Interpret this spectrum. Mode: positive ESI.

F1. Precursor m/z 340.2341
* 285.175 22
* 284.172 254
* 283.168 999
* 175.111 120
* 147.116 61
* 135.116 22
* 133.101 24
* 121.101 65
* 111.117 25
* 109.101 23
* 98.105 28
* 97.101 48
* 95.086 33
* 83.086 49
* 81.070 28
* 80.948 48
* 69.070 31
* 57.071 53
Fragments with one fitting formula: 147.116 C11H15+, 57.071 C4H9+. Eluted at 2.9 min.

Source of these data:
Species: Mus musculus
Acquired on: Q Exactive Plus
This injection: treatment: acetamiprid; strain: Neuro-2a; material: cells
Project: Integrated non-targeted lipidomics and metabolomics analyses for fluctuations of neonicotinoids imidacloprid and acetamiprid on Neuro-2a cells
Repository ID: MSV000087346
